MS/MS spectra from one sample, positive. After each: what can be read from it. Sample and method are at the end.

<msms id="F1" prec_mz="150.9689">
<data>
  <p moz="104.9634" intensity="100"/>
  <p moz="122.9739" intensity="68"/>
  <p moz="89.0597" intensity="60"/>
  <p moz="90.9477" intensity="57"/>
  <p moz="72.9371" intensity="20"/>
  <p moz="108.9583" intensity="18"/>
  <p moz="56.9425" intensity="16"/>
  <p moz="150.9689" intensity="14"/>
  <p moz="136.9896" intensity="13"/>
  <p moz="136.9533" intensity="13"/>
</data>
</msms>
Reads as inorganic or metal-containing ion. Retention 10.0 min.

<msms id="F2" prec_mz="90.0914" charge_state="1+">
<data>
  <p moz="72.0808" intensity="100" ion="C4H10N+ (H2O lost)"/>
  <p moz="90.0914" intensity="61" ion="precursor"/>
  <p moz="72.0444" intensity="8"/>
  <p moz="70.0652" intensity="6"/>
  <p moz="58.0653" intensity="6" ion="C3H8N+ (CH4O lost)"/>
  <p moz="73.0473" intensity="4"/>
</data>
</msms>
[M+H]+ of C4H11NO; a weak lead is Dimethylethanolamine, CN(C)CCO or something close to it. Retention 10.1 min.
Possible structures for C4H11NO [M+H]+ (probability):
  Dimethylethanolamine, CN(C)CCO: 45%
  something else: 55%

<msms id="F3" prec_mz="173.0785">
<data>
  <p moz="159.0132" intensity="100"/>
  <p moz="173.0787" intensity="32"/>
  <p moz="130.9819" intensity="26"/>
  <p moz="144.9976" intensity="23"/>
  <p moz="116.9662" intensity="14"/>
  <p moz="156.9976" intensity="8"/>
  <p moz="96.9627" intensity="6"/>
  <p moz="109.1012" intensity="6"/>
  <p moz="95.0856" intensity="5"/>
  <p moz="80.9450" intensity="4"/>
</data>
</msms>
Tentative composition C6H14NaO4+. Much of the strong signal is not assigned to this ion. Retention 10.1 min.

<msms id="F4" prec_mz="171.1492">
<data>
  <p moz="171.1493" intensity="100" ion="precursor"/>
  <p moz="89.0710" intensity="58" ion="C3H9N2O+ (C6H10 lost)"/>
  <p moz="72.0444" intensity="41" ion="C3H6NO+ (C6H13N lost)"/>
  <p moz="157.0179" intensity="30"/>
  <p moz="83.0855" intensity="16" ion="C6H11+ (C3H8N2O lost)"/>
  <p moz="125.0961" intensity="14" ion="C8H13O+ (CH6N2 lost)"/>
  <p moz="107.0856" intensity="14" ion="C8H11+ (CH8N2O lost)"/>
  <p moz="153.0910" intensity="13"/>
  <p moz="111.0804" intensity="11" ion="C7H11O+ (C2H8N2 lost)"/>
  <p moz="93.0700" intensity="9" ion="C7H9+ (C2H10N2O lost)"/>
</data>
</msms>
[M+H]+ of C9H18N2O; a weak lead is 3-Cyclohexyl-1,1-dimethylurea, CN(C)C(=O)NC1CCCCC1 or something close to it. Retention 10.1 min.
Possible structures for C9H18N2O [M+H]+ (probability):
  3-Cyclohexyl-1,1-dimethylurea, CN(C)C(=O)NC1CCCCC1: 19%
  something else: 81%

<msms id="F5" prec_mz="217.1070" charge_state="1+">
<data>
  <p moz="217.1067" intensity="100" ion="precursor"/>
  <p moz="173.0809" intensity="94" ion="C8H13O4+ (C2H4O lost)"/>
  <p moz="155.0703" intensity="86" ion="C8H11O3+ (C2H6O2 lost)"/>
  <p moz="111.0441" intensity="51" ion="C6H7O2+ (C4H10O3 lost)"/>
  <p moz="188.9247" intensity="48"/>
  <p moz="83.0491" intensity="21" ion="C5H7O+ (C5H10O4 lost)"/>
  <p moz="129.0546" intensity="20" ion="C6H9O3+ (C4H8O2 lost)"/>
  <p moz="202.9404" intensity="19"/>
  <p moz="101.0597" intensity="16" ion="C5H9O2+ (C5H8O3 lost)"/>
  <p moz="89.0597" intensity="13" ion="C4H9O2+ (C6H8O3 lost)"/>
</data>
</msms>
C10H17O5+; most likely C10H16O5 as [M+H]+. No structure assigned. Retention 10.1 min.
Possible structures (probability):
  Lactone G (AA-DEG), O=C1CCCCC(=O)OCCOCCO1 as [M+H]+: 21%
  bis(2-hydroxyethyl) hexanedioate, O=C(CCCCC(=O)OCCO)OCCO as [M+H-H2O]+: 6%
  something else: 73%

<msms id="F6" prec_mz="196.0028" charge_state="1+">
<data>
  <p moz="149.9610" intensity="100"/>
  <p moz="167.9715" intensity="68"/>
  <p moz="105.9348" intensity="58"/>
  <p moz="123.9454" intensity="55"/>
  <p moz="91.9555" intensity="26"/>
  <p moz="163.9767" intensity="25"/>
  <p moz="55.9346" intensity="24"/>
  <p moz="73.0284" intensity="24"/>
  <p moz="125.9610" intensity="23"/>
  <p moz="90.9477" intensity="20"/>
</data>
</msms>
Reads as inorganic or metal-containing ion. Retention 10.1 min.

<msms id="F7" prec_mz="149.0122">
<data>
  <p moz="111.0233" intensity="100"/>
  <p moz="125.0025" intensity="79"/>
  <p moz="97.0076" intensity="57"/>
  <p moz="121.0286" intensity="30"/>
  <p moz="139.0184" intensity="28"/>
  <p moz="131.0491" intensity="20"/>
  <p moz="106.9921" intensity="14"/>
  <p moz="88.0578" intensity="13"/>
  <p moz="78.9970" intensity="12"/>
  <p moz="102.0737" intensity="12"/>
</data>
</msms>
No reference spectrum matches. Formula: undetermined. Retention 10.1 min.

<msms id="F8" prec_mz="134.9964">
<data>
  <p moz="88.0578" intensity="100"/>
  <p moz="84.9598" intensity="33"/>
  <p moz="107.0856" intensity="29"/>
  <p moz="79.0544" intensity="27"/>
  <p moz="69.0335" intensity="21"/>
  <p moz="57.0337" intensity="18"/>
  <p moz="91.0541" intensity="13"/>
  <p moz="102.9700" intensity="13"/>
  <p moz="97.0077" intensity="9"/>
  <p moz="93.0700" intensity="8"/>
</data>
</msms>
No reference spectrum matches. Formula: undetermined. Neutral losses: CH4O to 102.9700. Retention 10.1 min.

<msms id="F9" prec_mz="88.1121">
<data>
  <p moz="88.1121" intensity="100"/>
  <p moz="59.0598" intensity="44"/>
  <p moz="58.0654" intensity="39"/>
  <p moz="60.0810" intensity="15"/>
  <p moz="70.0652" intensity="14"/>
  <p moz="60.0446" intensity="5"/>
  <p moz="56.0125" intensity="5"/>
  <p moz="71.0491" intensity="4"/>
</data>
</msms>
C5H14N+; most likely C5H13N as [M+H]+. No structure assigned. Retention 10.2 min.

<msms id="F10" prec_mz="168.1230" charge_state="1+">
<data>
  <p moz="89.0597" intensity="100" ion="C4H9O2+ (C2H9NO2 lost)"/>
  <p moz="151.0965" intensity="56" ion="C6H15O4+ (NH3 lost)"/>
  <p moz="123.9455" intensity="14"/>
  <p moz="149.9612" intensity="13"/>
  <p moz="90.9477" intensity="12"/>
  <p moz="105.9347" intensity="11"/>
  <p moz="55.9347" intensity="8"/>
  <p moz="133.0859" intensity="7" ion="C6H13O3+ (H2O + NH3 lost)"/>
  <p moz="107.0704" intensity="6" ion="C4H11O3+ (C2H7NO lost)"/>
  <p moz="108.9583" intensity="6"/>
</data>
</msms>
[M+NH4]+ of C6H14O4; a weak lead is Triethylene glycol, OCCOCCOCCO or something close to it. Likely class: Organooxygen compounds. Retention 10.2 min.
Possible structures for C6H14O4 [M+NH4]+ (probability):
  Triethylene glycol, OCCOCCOCCO: 48%
  something else: 52%

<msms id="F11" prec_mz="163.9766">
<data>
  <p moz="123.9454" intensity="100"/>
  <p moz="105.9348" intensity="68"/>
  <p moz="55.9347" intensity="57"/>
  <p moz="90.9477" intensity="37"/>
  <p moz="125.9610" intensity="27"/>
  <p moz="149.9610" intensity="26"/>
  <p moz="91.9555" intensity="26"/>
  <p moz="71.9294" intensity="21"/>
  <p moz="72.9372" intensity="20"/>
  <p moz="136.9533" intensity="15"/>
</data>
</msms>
Reads as inorganic or metal-containing ion. Retention 10.2 min.

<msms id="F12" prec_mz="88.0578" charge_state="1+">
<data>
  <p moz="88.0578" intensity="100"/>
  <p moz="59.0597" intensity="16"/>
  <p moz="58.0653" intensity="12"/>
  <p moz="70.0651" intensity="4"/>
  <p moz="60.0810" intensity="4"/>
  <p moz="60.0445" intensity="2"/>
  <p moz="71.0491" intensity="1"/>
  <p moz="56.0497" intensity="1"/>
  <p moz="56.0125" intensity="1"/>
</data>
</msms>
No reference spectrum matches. Formula: undetermined. Retention 10.2 min.

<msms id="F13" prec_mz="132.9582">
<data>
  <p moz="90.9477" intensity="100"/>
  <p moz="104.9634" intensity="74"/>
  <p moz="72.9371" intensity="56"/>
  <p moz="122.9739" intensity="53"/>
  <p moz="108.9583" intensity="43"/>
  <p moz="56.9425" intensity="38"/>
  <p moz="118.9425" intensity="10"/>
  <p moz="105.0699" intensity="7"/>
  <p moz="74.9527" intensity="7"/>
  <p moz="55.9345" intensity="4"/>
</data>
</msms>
Reads as inorganic or metal-containing ion. Retention 10.2 min.

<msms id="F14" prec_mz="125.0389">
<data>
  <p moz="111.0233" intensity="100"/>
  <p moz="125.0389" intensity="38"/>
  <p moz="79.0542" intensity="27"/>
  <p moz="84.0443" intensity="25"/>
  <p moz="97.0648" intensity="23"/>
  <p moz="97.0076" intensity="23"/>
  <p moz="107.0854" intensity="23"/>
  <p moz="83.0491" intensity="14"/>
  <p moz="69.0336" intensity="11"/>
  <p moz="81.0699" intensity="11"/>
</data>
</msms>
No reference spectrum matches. Formula: undetermined. Neutral losses: C2H4 to 97.0076. Retention 10.2 min.

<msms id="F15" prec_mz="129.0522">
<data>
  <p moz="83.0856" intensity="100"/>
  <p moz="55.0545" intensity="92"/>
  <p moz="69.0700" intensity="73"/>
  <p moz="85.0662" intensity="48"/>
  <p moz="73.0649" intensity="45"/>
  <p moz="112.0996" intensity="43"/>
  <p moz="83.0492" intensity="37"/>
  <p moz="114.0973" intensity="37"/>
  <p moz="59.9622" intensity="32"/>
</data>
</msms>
Tentative composition C4H10NaO3+. Another ion of the same compound would help confirm this. Retention 10.2 min.

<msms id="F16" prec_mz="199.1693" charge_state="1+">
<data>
  <p moz="69.0700" intensity="100" ion="C5H9+ (C7H14O2 lost)"/>
  <p moz="111.1169" intensity="74" ion="C8H15+ (C4H8O2 lost)"/>
  <p moz="74.0965" intensity="49"/>
  <p moz="184.9691" intensity="23"/>
  <p moz="83.0856" intensity="19" ion="C6H11+ (C6H12O2 lost)"/>
  <p moz="81.0700" intensity="15" ion="C6H9+ (C6H14O2 lost)"/>
  <p moz="188.9243" intensity="14"/>
  <p moz="121.1012" intensity="13" ion="C9H13+ (C3H10O2 lost)"/>
  <p moz="55.0544" intensity="12" ion="C4H7+ (C8H16O2 lost)"/>
  <p moz="71.0491" intensity="11" ion="C4H7O+ (C8H16O lost)"/>
</data>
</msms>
C12H23O2+; most likely C12H22O2 as [M+H]+. No structure assigned. Retention 10.2 min.

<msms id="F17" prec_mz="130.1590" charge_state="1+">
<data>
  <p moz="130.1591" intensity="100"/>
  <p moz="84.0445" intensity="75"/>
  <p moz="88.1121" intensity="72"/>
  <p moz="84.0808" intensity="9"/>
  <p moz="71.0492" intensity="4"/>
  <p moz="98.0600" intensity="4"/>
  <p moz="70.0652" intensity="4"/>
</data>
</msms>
Composition C8H20N+; not identified further. Retention 10.2 min.

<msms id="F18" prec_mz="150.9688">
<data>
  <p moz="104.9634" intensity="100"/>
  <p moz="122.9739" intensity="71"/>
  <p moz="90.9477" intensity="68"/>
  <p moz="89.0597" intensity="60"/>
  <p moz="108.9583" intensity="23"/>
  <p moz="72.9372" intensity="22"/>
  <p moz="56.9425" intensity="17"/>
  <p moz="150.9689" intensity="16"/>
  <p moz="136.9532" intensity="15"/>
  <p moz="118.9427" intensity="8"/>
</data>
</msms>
Reads as inorganic or metal-containing ion. Retention 10.2 min.

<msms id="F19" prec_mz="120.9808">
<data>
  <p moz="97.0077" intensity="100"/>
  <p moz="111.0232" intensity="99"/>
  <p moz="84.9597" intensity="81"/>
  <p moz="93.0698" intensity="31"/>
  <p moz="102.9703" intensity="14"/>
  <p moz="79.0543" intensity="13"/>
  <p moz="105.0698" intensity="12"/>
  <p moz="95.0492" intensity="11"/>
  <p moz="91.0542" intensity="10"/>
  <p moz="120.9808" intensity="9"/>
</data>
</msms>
Likely calcium adduct ion: CaC2H4NONa+. A better scan would help confirm this. Retention 10.2 min.

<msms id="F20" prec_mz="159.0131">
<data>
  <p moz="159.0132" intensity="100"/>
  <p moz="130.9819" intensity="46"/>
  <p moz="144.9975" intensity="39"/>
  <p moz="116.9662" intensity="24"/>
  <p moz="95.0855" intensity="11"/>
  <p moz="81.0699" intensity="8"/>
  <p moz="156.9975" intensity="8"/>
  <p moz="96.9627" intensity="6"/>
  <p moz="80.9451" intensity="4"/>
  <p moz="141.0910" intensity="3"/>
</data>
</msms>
Reads as inorganic or metal-containing ion. Retention 10.2 min.

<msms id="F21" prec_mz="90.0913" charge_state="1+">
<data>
  <p moz="72.0808" intensity="100" ion="C4H10N+ (H2O lost)"/>
  <p moz="90.0914" intensity="50" ion="precursor"/>
  <p moz="72.0444" intensity="11"/>
  <p moz="70.0652" intensity="5"/>
</data>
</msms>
[M+H]+ of C4H11NO; a weak lead is Dimethylethanolamine, CN(C)CCO or something close to it. Likely class: Organonitrogen compounds. Retention 10.3 min.
Possible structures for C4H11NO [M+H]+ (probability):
  Dimethylethanolamine, CN(C)CCO: 45%
  something else: 55%

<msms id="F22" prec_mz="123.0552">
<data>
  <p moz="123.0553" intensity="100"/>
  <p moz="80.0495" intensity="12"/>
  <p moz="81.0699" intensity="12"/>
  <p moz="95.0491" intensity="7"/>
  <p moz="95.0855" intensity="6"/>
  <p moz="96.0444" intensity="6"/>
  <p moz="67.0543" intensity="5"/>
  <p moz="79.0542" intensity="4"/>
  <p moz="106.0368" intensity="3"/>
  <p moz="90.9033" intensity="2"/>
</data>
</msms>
C6H7N2O+; most likely C6H6N2O as [M+H]+. No structure assigned. Retention 10.3 min.

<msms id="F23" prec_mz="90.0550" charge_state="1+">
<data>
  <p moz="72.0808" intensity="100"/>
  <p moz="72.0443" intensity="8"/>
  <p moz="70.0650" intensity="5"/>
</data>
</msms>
Composition C3H8NO2+; not identified further. Retention 10.3 min.

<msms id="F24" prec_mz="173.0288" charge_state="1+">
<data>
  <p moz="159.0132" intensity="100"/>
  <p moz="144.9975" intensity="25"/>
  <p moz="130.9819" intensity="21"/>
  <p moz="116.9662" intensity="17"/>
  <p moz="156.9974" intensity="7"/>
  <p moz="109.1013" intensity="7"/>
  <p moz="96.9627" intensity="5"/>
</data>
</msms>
Likely magnesium adduct ion: MgC4H6N4ONa+. Retention 10.3 min.

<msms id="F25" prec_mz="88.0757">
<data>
  <p moz="88.0757" intensity="100" ion="precursor"/>
  <p moz="59.0597" intensity="64"/>
  <p moz="58.0653" intensity="40" ion="C3H8N+ (CH2O lost)"/>
  <p moz="60.0810" intensity="16" ion="C3H10N+ (CO lost)"/>
  <p moz="70.0651" intensity="14" ion="C4H8N+ (H2O lost)"/>
  <p moz="60.0446" intensity="5" ion="C2H6NO+ (C2H4 lost)"/>
  <p moz="56.0125" intensity="3"/>
  <p moz="71.0493" intensity="3" ion="C4H7O+ (NH3 lost)"/>
  <p moz="56.0496" intensity="3" ion="C3H6N+ (CH4O lost)"/>
  <p moz="59.9596" intensity="3"/>
</data>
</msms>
C4H10NO+; most likely C4H9NO as [M+H]+. No structure assigned. Retention 10.3 min.
Possible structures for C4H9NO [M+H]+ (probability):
  Butyramide, CCCC(N)=O: 14%
  Isobutyramide, CC(C)C(N)=O: 6%
  Morpholine, C1COCCN1: 5%
  3-ethylaziridin-2-ol, CCC1NC1O: 4%
  something else: 71%

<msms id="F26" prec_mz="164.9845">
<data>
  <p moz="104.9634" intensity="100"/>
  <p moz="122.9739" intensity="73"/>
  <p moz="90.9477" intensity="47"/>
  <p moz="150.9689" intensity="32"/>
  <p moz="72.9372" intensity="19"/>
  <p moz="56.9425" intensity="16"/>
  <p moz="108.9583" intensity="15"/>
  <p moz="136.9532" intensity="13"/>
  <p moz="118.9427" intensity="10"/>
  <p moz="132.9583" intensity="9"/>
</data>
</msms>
Likely iron adduct ion: FeC3H9O4+. Retention 10.3 min.

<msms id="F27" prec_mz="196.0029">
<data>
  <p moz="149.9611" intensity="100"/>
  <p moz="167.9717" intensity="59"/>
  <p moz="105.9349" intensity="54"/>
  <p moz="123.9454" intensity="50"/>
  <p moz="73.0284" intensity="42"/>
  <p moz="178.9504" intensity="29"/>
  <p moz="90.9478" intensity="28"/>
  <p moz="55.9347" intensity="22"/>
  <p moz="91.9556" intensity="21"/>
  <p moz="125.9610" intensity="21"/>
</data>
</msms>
Reads as inorganic or metal-containing ion. Retention 10.3 min.

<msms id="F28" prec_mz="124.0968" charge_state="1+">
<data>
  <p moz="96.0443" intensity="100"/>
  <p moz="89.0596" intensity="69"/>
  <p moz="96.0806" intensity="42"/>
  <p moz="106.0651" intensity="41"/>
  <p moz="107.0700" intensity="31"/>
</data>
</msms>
C4H14NO3+; most likely C4H10O3 as [M+NH4]+. No structure assigned. Retention 10.3 min.

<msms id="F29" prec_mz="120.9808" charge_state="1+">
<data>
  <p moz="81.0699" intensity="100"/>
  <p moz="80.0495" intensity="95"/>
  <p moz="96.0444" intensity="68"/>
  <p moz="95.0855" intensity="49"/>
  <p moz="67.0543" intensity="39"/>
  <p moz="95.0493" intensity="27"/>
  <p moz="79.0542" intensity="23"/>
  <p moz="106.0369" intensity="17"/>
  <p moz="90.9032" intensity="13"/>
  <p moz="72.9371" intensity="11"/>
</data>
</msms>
Likely calcium adduct ion: CaC2H4NONa+. A better scan would help confirm this. Retention 10.3 min.

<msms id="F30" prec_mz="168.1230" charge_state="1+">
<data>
  <p moz="89.0597" intensity="100" ion="C4H9O2+ (C2H9NO2 lost)"/>
  <p moz="151.0965" intensity="49" ion="C6H15O4+ (NH3 lost)"/>
  <p moz="123.9454" intensity="22"/>
  <p moz="105.9348" intensity="17"/>
  <p moz="149.9612" intensity="17"/>
  <p moz="133.0860" intensity="12" ion="C6H13O3+ (H2O + NH3 lost)"/>
  <p moz="55.9347" intensity="9"/>
  <p moz="90.9478" intensity="9"/>
  <p moz="125.9610" intensity="8"/>
  <p moz="71.9294" intensity="5"/>
</data>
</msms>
[M+NH4]+ of C6H14O4; a weak lead is Triethylene glycol, OCCOCCOCCO or something close to it. Likely class: Organooxygen compounds. Retention 10.3 min.
Possible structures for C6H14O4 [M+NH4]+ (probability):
  Triethylene glycol, OCCOCCOCCO: 48%
  something else: 52%

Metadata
Acquired on: Q Exactive HF
Preparation in this study: Reverse phase Acquity HSS T3 column (2.1 x 150 mm, 1.8 um); A water with 0.1% formic acid, B methanol; Q Exactive HF, data dependent MS/MS, positive mode.
Sample: run type: pooled QC; method: reverse phase, positive mode, data dependent acquisition, Q Exactive HF
Dataset: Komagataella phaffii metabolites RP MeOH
